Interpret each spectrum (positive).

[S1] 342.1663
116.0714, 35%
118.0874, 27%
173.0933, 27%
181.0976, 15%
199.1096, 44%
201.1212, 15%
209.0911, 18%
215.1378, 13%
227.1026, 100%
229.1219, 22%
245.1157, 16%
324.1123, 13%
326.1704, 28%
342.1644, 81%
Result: By mass alone: 118.0874 C5H12NO2+, 116.0714 C5H10NO2+. Retention time: 100 s.

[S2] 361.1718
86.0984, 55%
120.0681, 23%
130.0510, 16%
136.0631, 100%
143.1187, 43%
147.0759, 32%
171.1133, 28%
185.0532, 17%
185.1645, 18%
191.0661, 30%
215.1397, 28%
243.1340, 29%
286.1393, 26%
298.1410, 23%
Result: Ion formula probably C14H25N4O7+. Retention time: 100 s.
Fragment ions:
m/z 298.1410 C13H20N3O5+ (CH5NO2 lost)
m/z 243.1340 C11H19N2O4+
m/z 215.1397 C10H19N2O3+
m/z 171.1133 C8H15N2O2+
m/z 143.1187 C7H15N2O+
m/z 136.0631 C7H8N2O+•
m/z 130.0510 C5H8NO3+
m/z 120.0681 C7H8N2+•

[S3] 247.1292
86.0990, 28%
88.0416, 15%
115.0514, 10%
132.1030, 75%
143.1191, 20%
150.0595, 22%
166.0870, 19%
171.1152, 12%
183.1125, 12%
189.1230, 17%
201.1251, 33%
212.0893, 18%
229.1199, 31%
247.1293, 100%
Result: [M+H]+ of C10H18N2O5; a weak lead is aspartylleucine, CC(C)CC(NC(=O)C(N)CC(=O)O)C(=O)O or something close to it. Retention time: 101 s.
Fragment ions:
m/z 247.1293 precursor
m/z 229.1199 C10H17N2O4+ (H2O lost)
m/z 201.1251 C9H17N2O3+ (CH2O2 lost)
m/z 166.0870 C9H12NO2+ (CH7NO3 lost)
m/z 143.1191 C7H15N2O+
m/z 132.1030 C6H14NO2+
m/z 115.0514 C4H7N2O2+
Ranked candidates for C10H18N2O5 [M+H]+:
aspartylleucine, CC(C)CC(NC(=O)C(N)CC(=O)O)C(=O)O 57%
Asp-Ile, CCC(C)C(NC(=O)C(N)CC(=O)O)C(=O)O 11%
something else 32%

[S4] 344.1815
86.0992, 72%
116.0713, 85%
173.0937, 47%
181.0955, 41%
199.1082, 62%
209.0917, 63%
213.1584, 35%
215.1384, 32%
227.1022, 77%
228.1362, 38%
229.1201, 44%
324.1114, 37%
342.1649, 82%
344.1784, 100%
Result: Neutral losses: C5H7NO3 to 215.1384. By mass alone: 116.0713 C5H10NO2+. Retention time: 101 s.

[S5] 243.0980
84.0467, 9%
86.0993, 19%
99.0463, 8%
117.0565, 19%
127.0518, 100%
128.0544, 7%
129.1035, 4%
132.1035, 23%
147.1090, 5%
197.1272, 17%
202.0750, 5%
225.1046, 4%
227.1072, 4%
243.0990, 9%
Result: Ion formula C10H15N2O5+; adduct and structure open. This scan alone may not settle the call. Much of the strong signal is not assigned to this ion. Retention time: 101 s.

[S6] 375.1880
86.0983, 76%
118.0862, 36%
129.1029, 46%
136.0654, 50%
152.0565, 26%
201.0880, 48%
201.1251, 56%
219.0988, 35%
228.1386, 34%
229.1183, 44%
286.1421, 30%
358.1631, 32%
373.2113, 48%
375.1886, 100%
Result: Ion formula probably C15H27N4O7+. Retention time: 102 s.
Fragment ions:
m/z 375.1886 precursor
m/z 358.1631 C15H24N3O7+ (NH3 lost)
m/z 229.1183 C10H17N2O4+
m/z 228.1386 C13H16N4+•
m/z 219.0988 C8H15N2O5+
m/z 201.1251 C9H17N2O3+
m/z 201.0880 C8H13N2O4+
m/z 152.0565 C4H10NO5+
m/z 129.1029 C6H13N2O+
m/z 118.0862 C5H12NO2+
Ranked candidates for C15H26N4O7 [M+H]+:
CC(C)CC(NC(=O)CCC(N)C(=O)O)C(=O)NC(CC(N)=O)C(=O)O 10%
Asp-Ile-Gln, CCC(C)C(NC(=O)C(N)CC(=O)O)C(=O)NC(CCC(N)=O)C(=O)O 6%
something else 84%

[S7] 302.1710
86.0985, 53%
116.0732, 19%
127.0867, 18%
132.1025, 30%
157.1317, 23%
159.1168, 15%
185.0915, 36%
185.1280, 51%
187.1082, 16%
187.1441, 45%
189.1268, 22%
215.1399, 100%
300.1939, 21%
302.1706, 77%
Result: By mass alone: 159.1168 C12H15+, 132.1025 C6H14NO2+. Retention time: 104 s.

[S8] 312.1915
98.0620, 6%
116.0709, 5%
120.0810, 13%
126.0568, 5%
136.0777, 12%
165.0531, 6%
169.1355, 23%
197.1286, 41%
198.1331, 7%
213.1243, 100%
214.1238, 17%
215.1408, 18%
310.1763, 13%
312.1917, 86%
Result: [M+H]+ of C15H25N3O4; a weak lead is Val-pro-pro, CC(C)C(N)C(=O)N1CCCC1C(=O)N1CCCC1C(=O)O or something close to it. Retention time: 107 s.
Fragment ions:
m/z 312.1917 precursor
m/z 215.1408 C10H19N2O3+ (C5H7NO lost)
m/z 214.1238 C14H16NO+ (CH10N2O3 lost)
m/z 213.1243 C10H17N2O3+ (C5H9NO lost)
m/z 197.1286 C10H17N2O2+
m/z 120.0810 C8H10N+
m/z 116.0709 C5H10NO2+
Ranked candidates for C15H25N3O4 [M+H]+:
Val-pro-pro, CC(C)C(N)C(=O)N1CCCC1C(=O)N1CCCC1C(=O)O 62%
something else 38%

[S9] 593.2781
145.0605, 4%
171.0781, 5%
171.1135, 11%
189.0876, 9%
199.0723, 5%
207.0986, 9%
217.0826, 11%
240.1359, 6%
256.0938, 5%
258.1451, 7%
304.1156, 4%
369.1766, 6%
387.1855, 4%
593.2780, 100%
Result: Unknown. Retention time: 108 s.

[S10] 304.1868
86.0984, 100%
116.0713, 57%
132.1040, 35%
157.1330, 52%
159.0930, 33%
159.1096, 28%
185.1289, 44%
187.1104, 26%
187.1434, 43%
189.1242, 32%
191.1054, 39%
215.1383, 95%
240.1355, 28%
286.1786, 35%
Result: C13H26N3O5+; most likely C13H25N3O5 as [M+H]+. No structure assigned. Retention time: 108 s.

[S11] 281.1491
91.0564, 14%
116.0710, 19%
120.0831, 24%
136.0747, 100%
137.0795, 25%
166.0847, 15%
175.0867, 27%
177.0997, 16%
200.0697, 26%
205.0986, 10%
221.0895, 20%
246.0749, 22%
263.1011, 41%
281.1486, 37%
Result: Ion formula C14H21N2O4+; adduct and structure open. This scan alone may not settle the call. Retention time: 110 s.

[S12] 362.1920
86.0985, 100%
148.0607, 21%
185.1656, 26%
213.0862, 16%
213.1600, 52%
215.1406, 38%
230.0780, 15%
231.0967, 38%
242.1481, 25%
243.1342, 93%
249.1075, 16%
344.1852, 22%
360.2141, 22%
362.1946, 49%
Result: C15H28N3O7+; most likely C15H27N3O7 as [M+H]+. No structure assigned. Retention time: 110 s.
Fragment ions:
m/z 362.1946 precursor
m/z 243.1342 C11H19N2O4+
m/z 230.0780 C8H12N3O5+
m/z 215.1406 C10H19N2O3+
m/z 213.1600 C11H21N2O2+
m/z 185.1656 C10H21N2O+
m/z 148.0607 C5H10NO4+

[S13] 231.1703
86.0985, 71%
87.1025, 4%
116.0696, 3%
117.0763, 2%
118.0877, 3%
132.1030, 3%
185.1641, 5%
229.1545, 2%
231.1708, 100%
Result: Ion formula C11H23N2O3+; adduct and structure open. This scan alone may not settle the call. Retention time: 113 s.

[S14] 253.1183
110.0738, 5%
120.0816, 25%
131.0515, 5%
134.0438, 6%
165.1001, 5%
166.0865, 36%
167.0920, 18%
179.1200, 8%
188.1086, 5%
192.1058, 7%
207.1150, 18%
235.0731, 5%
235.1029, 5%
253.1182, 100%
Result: C12H17N2O4+; most likely C12H16N2O4 as [M+H]+. No structure assigned. Retention time: 113 s.

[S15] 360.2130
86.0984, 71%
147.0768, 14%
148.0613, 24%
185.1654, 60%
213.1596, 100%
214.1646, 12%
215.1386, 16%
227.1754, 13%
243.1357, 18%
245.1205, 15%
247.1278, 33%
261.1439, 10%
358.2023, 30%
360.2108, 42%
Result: C16H30N3O6+; most likely C16H29N3O6 as [M+H]+. No structure assigned. Retention time: 113 s.

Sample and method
Species: Mus musculus
MS platform: maXis
Health: SI, NASH, obese, CD8KO
Material: feces
Treatment: high-fat diet
Genotype: Cd8a knockout
Time: 11 months
Antibiotics: none
Extract: ethanol-water (9:1)
Strain: C57Bl/6
Method: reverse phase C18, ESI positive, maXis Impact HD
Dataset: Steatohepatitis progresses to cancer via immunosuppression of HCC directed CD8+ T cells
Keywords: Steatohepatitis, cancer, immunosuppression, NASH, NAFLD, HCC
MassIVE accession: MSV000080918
